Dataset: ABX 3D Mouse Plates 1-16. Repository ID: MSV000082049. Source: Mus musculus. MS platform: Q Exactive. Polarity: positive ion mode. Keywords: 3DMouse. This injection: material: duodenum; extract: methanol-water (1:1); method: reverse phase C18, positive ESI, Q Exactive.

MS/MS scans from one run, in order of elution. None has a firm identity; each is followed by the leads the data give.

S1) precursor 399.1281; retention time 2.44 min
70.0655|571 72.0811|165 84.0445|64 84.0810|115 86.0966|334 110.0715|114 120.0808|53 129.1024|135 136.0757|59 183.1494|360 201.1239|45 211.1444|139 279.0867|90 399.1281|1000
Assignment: Assigned ions: 129.1024 C6H13N2O+, 86.0966 C5H12N+, 72.0811 C4H10N+, 70.0655 C4H8N+. [M+Na]+ of C17H20N4O6, probably Riboflavin, Cc1cc2nc3c(=O)[nH]c(=O)nc-3n(CC(O)C(O)C(O)CO)c2cc1C. Estimated probability 0.76.
Structure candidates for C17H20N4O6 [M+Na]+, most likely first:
- Riboflavin, Cc1cc2nc3c(=O)[nH]c(=O)nc-3n(CC(O)C(O)C(O)CO)c2cc1C: 0.76
- something else: 0.24

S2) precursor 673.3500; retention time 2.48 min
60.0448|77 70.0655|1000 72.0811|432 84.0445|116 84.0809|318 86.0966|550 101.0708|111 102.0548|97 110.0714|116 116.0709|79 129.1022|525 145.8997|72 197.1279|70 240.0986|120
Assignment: Best ion formula, uncertain: C28H49N8O11+. This scan alone may not settle the call. Estimated probability 0.65.

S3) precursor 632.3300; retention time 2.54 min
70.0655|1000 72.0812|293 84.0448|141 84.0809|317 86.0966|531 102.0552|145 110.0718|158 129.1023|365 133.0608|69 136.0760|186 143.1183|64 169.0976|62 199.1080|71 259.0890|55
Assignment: Small ions: 136.0760 C8H10NO+, 129.1023 C6H13N2O+, 102.0552 C4H8NO2+, 86.0966 C5H12N+, 84.0809 C5H10N+, 84.0448 C4H6NO+, 72.0812 C4H10N+, 70.0655 C4H8N+.

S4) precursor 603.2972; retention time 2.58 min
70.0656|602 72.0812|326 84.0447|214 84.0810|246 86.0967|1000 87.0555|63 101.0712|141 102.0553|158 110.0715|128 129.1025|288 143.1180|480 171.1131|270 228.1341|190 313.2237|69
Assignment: Fragment formulas: 171.1131 C8H15N2O2+, 143.1180 C7H15N2O+, 129.1025 C6H13N2O+, 86.0967 C5H12N+, 72.0812 C4H10N+, 70.0656 C4H8N+. Best ion formula, uncertain: C25H43N6O11+. Estimated probability 0.71.

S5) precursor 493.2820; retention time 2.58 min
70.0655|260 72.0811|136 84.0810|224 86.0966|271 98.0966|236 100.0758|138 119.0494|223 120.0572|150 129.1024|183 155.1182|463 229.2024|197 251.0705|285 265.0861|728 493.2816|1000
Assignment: Assigned ions: 265.0861 C17H13O3+, 251.0705 C16H11O3+, 155.1182 C8H15N2O+. Tentatively O=C1C2c3cc(ccc3OC2c2ccc(O)cc2)C2CC(O)=NCCCN1CCCCNCCCN2 or a related isomer (C28H36N4O4, [M+H]+). Estimated probability 0.51.
Structure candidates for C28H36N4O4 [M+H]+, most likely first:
- O=C1C2c3cc(ccc3OC2c2ccc(O)cc2)C2CC(O)=NCCCN1CCCCNCCCN2: 0.35
- O=C1CC2NCCCNCCCCN(CCCN1)C(=O)C=Cc1ccc(O)c(c1)Oc1ccc2cc1: 0.12
- O=C1CC2NCCCNCCCCN(CCCN1)C(=O)C1c3c(cccc32)OC1c1ccc(O)cc1: 0.11
- O=C1CC2NCCCCNCCCN(CCCN1)C(=O)C1c3cc2ccc3OC1c1ccc(O)cc1: 0.06
- something else: 0.36

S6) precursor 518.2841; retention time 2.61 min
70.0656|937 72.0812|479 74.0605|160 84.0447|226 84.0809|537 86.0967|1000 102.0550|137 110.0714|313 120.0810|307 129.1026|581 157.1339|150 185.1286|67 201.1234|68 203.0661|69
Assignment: Likely formula C22H39N5O9 ([M+H]+, ion C22H40N5O9+). This scan alone may not settle the call. Estimated probability 0.75.

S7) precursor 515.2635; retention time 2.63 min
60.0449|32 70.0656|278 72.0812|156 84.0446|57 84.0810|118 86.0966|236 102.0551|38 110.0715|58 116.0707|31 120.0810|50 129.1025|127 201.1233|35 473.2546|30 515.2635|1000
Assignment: Likely formula C28H36N4O4 ([M+Na]+, ion C28H36N4NaO4+). Another ion of the same compound would help confirm this. Estimated probability 0.77.

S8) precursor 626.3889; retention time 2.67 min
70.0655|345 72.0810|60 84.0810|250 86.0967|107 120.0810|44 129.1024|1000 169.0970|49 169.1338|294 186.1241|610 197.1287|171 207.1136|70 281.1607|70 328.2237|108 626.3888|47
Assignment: Peaks explained: 197.1287 C10H17N2O2+, 186.1241 C8H16N3O2+, 169.1338 C9H17N2O+, 129.1024 C6H13N2O+, 84.0810 C5H10N+, 70.0655 C4H8N+. Best ion formula, uncertain: C29H52N7O8+. Estimated probability 0.75.

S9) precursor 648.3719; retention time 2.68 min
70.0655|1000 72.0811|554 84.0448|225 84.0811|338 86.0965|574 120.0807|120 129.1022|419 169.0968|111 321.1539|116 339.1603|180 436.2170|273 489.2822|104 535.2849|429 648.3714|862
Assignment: Best ion formula, uncertain: C29H51N7NaO8+. Another ion of the same compound would help confirm this. Estimated probability 0.71.

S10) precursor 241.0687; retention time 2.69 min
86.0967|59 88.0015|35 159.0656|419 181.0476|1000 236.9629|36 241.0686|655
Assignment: Fragments: 181.0476 C7H10NaO4+, 159.0656 C7H11O4+. Tentatively triacetin, CC(=O)OCC(COC(C)=O)OC(C)=O (C9H14O6, [M+Na]+). Estimated probability 0.59.
Structure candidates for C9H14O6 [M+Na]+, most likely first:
- triacetin, CC(=O)OCC(COC(C)=O)OC(C)=O: 0.59
- dimethyl 3-acetyloxypentanedioate, COC(=O)CC(CC(=O)OC)OC(C)=O: 0.05
- something else: 0.36

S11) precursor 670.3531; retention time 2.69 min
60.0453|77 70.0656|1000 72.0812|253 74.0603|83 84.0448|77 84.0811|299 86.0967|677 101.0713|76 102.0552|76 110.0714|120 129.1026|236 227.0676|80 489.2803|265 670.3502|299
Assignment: Small ions: 129.1026 C6H13N2O+, 110.0714 C5H8N3+, 86.0967 C5H12N+, 84.0811 C5H10N+, 84.0448 C4H6NO+, 74.0603 C3H8NO+, 72.0812 C4H10N+, 70.0656 C4H8N+.

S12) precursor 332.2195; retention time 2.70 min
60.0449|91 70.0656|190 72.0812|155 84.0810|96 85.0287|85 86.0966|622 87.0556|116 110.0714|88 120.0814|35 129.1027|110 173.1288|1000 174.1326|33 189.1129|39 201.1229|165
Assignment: Main product ions: 173.1288 C8H17N2O2+, 86.0966 C5H12N+. Tentatively Ser-Ile-Leu, CCC(C)C(NC(=O)C(N)CO)C(=O)NC(CC(C)C)C(=O)O or a related isomer (C15H29N3O5, [M+H]+). Estimated probability 0.51.
Structure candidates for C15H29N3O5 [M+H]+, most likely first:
- Ser-Ile-Ile, CCC(C)C(NC(=O)C(NC(=O)C(N)CO)C(C)CC)C(=O)O: 0.16
- Ser-Ile-Leu, CCC(C)C(NC(=O)C(N)CO)C(=O)NC(CC(C)C)C(=O)O: 0.10
- Ser-Leu-Leu, CC(C)CC(NC(=O)C(CC(C)C)NC(=O)C(N)CO)C(=O)O: 0.04
- Ser-Leu-Ile, CCC(C)C(NC(=O)C(CC(C)C)NC(=O)C(N)CO)C(=O)O: 0.04
- something else: 0.66

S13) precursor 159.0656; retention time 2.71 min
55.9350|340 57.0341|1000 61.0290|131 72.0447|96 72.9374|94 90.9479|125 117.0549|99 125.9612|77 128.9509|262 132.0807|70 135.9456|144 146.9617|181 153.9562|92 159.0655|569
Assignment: Main product ions: 117.0549 C5H9O3+, 61.0290 C2H5O2+, 57.0341 C3H5O+. Best ion formula, uncertain: C7H11O4+. Estimated probability 0.74.
Structure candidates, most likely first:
- Glyceryl diacetate, CC(=O)OCC(CO)OC(C)=O as [M+H-H2O]+: 0.28
- (3-acetyloxy-2-hydroxypropyl) acetate, CC(=O)OCC(O)COC(C)=O as [M+H-H2O]+: 0.06
- 2-acetyloxyprop-1-enyl acetate, CC(=O)OC=C(C)OC(C)=O as [M+H]+: 0.03
- something else: 0.63

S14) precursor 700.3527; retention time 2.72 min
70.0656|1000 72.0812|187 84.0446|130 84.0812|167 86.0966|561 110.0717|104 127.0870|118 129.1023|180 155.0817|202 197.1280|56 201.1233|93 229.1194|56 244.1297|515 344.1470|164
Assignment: Best ion formula, uncertain: C30H50N7O12+. Estimated probability 0.90.

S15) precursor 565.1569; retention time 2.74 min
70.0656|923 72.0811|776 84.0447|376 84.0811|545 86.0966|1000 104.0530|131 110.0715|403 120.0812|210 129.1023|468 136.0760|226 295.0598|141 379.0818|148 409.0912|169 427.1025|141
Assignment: Small ions: 136.0760 C8H10NO+, 129.1023 C6H13N2O+, 110.0715 C5H8N3+, 86.0966 C5H12N+, 84.0811 C5H10N+, 84.0447 C4H6NO+, 72.0811 C4H10N+, 70.0656 C4H8N+.
